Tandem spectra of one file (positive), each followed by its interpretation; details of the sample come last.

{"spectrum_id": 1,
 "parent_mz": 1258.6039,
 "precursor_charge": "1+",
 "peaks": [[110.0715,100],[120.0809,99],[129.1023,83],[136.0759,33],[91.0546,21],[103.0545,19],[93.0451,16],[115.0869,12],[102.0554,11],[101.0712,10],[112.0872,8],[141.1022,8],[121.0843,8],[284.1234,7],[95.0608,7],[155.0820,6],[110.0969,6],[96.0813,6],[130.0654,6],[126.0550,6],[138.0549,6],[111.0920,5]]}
Fragments with one fitting formula: 120.0809 C8H10N+, 110.0715 C5H8N3+, 103.0545 C8H7+, 93.0451 C5H5N2+, 91.0546 C7H7+. Retention 6.0 min.

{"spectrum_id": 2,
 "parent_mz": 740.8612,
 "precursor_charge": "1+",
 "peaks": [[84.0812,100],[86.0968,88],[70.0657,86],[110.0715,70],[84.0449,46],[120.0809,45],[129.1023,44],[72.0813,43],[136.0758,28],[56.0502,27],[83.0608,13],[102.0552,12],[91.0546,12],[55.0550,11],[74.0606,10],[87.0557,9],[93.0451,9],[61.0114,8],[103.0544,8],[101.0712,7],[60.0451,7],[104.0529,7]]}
Fragments with one fitting formula: 110.0715 C5H8N3+, 86.0968 C5H12N+, 84.0812 C5H10N+, 84.0449 C4H6NO+, 70.0657 C4H8N+. Retention 6.0 min.

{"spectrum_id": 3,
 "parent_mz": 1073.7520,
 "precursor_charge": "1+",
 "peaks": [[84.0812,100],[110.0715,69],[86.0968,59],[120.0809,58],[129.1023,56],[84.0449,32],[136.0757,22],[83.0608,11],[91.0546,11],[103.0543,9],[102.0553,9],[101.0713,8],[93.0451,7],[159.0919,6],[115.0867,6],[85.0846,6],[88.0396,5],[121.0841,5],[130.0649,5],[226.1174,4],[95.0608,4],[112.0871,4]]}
Fragments with one fitting formula: 120.0809 C8H10N+, 110.0715 C5H8N3+, 86.0968 C5H12N+, 84.0812 C5H10N+, 84.0449 C4H6NO+. Retention 6.1 min.

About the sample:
Organism or sample type: Golden Syrian hamster
Acquired on: Q Exactive Plus
Sample: material: spleen; health: uninfected; method: C8 column, positive mode, Q Exactive Plus; treatment: antibiotics
Study: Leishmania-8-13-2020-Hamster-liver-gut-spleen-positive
